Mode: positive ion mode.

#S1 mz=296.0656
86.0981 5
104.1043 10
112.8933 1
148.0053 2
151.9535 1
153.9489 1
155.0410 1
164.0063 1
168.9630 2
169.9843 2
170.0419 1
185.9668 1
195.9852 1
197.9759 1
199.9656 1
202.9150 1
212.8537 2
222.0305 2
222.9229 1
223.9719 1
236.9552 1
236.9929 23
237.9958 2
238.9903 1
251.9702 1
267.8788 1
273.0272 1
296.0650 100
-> [M+K]+ of C8H20NO6P; best candidate, uncertain: Glycero-3-phosphocholine, C[N+](C)(C)CCOP(=O)([O-])OCC(O)CO. A better scan would help confirm this. Estimated probability 0.53. Elutes at 16 s.
Annotated peaks: m/z 236.9929 C5H11KO6P+ (C3H9N lost); m/z 296.0650 C8H20KNO6P+ precursor
Candidates for C8H20NO6P [M+K]+, with the chance of each: 0.53 Glycero-3-phosphocholine, C[N+](C)(C)CCOP(=O)([O-])OCC(O)CO; 0.47 not listed

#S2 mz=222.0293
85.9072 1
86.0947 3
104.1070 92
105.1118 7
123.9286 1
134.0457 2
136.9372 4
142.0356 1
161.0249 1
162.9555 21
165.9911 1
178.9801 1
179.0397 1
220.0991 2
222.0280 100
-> Ion formula probably C5H14KNO4P+. This ion alone may not settle the call. Estimated probability 0.76. Elutes at 16 s.
Annotated peaks: m/z 104.1070 C5H14NO+ (KO3P lost); m/z 162.9555 C2H5KO4P+ (C3H9N lost); m/z 222.0280 C5H14KNO4P+ precursor

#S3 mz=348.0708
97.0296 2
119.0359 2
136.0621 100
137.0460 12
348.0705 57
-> Likely adenosine 5'-monophosphate, Nc1ncnc2c1ncn2C1OC(COP(=O)(O)O)C(O)C1O (C10H14N5O7P, [M+H]+). Likely class: Purine nucleotides. Estimated probability 0.81. Elutes at 18 s.
Candidates for C10H14N5O7P [M+H]+, with the chance of each: 0.81 adenosine 5'-monophosphate, Nc1ncnc2c1ncn2C1OC(COP(=O)(O)O)C(O)C1O; 0.03 3'-AMP, Nc1ncnc2c1ncn2C1OC(CO)C(OP(=O)(O)O)C1O; 0.16 not listed

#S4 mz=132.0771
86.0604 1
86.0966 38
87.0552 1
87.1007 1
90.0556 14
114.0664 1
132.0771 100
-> The ion is C4H10N3O2+. Elutes at 19 s.

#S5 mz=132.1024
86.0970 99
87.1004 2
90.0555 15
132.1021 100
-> Tentatively Leucine, CC(C)CC(N)C(=O)O or a related isomer (C6H13NO2, [M+H]+). Likely class: Carboxylic acids and derivatives. Estimated probability 0.55. Elutes at 20 s.
Annotated peaks: m/z 86.0970 C5H12N+ (CH2O2 lost); m/z 90.0555 C3H8NO2+ (C3H6 lost); m/z 132.1021 C6H14NO2+ precursor
Candidates for C6H13NO2 [M+H]+, with the chance of each: 0.55 Leucine, CC(C)CC(N)C(=O)O; 0.06 Isoleucine, CCC(C)C(N)C(=O)O; 0.39 not listed

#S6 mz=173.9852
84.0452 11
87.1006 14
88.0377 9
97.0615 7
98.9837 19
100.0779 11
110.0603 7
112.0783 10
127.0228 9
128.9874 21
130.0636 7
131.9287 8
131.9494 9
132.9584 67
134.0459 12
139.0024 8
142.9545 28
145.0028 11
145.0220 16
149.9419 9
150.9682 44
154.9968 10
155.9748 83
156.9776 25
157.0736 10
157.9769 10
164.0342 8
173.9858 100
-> Ion formula probably C5H4NO4S+. Elutes at 23 s.

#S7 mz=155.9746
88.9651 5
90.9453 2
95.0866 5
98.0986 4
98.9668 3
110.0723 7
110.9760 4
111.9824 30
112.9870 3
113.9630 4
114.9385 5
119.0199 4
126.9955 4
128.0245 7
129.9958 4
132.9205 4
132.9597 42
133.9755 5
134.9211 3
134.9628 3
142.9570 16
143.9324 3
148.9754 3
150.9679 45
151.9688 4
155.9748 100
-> Reads as inorganic or metal-containing ion. Estimated probability 0.80. Elutes at 26 s.

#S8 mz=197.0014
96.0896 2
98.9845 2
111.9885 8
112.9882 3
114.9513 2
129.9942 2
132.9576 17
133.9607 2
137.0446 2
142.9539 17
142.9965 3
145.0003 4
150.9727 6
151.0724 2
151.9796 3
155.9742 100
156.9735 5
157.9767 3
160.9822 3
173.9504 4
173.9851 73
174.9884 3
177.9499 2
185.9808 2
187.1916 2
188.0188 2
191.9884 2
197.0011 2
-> Reads as inorganic or metal-containing ion. Estimated probability 0.80. Elutes at 29 s.

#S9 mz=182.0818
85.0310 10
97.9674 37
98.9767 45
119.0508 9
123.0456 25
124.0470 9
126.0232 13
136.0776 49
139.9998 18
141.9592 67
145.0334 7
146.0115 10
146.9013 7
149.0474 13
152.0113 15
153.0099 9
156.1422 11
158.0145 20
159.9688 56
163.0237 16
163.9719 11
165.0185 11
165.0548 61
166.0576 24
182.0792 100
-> The ion is C9H12NO3+. A better scan would help confirm this. Some main peaks are unassigned, so the spectrum may be mixed. Elutes at 30 s.

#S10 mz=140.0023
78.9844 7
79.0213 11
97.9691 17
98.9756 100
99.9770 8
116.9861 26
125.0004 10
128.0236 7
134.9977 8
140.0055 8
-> Reads as inorganic or metal-containing ion. Estimated probability 0.80. Elutes at 32 s.

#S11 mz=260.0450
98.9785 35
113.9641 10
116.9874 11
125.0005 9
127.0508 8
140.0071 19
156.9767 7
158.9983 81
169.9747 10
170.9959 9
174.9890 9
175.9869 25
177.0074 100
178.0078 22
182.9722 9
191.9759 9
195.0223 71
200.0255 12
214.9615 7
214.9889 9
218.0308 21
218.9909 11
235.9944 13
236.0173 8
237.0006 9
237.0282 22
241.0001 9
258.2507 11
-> Likely calcium adduct ion: CaC8H14NO6+. A better scan would help confirm this. Estimated probability 0.93. Elutes at 36 s.

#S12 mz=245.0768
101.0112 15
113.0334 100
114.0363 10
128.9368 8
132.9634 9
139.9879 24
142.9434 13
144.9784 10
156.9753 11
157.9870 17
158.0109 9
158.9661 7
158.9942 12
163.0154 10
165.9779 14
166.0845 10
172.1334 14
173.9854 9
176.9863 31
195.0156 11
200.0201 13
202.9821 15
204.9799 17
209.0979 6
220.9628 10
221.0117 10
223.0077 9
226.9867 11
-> Ion formula probably C9H13N2O6+. Some main peaks are unassigned, so the spectrum may be mixed. Elutes at 39 s.

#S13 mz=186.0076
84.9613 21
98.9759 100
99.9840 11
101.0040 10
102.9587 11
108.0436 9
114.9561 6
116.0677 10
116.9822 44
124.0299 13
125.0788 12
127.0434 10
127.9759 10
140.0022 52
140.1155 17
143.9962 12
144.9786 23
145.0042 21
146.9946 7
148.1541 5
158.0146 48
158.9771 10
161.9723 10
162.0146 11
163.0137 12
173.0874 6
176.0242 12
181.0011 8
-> Likely calcium adduct ion: CaC6H7N2ONa+. Estimated probability 0.91. Elutes at 39 s.

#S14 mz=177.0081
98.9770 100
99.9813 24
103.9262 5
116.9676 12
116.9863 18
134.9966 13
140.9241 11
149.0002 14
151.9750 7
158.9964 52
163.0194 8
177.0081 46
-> Reads as inorganic or metal-containing ion. Estimated probability 0.80. Elutes at 42 s.

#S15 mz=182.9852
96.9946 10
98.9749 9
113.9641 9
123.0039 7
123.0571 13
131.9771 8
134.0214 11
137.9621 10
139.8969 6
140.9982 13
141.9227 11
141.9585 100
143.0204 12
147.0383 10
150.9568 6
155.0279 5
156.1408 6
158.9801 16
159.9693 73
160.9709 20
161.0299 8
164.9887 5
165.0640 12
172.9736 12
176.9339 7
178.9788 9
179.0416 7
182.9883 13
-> Reads as inorganic or metal-containing ion. A better scan would help confirm this. Estimated probability 0.78. Elutes at 53 s.

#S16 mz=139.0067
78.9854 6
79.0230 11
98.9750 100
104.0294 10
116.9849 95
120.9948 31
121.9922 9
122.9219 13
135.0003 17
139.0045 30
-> Ion formula probably C3H7O4S+. Elutes at 54 s.

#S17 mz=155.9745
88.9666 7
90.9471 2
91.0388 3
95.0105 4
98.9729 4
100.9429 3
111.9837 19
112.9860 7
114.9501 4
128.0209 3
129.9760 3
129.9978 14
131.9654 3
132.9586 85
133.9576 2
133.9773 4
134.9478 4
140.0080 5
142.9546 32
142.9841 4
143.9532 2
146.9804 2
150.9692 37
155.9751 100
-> Reads as inorganic or metal-containing ion. Estimated probability 0.80. Elutes at 56 s.

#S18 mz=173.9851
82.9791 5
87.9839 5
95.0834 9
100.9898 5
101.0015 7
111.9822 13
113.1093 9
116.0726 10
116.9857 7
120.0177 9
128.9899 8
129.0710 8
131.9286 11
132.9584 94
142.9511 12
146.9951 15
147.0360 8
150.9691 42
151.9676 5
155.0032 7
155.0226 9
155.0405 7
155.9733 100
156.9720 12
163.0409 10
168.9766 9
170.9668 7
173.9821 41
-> Reads as inorganic or metal-containing ion. Estimated probability 0.80. Elutes at 58 s.

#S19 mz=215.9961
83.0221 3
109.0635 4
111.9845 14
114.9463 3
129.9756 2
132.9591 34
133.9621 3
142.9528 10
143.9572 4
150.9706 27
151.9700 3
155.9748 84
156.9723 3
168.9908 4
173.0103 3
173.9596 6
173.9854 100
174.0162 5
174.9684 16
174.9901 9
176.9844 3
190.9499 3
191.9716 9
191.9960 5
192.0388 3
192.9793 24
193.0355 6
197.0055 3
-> Reads as inorganic or metal-containing ion. Estimated probability 0.80. Elutes at 59 s.

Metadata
Organism: Mus musculus
Instrument: maXis
Health: autism spectrum disorder model
Project: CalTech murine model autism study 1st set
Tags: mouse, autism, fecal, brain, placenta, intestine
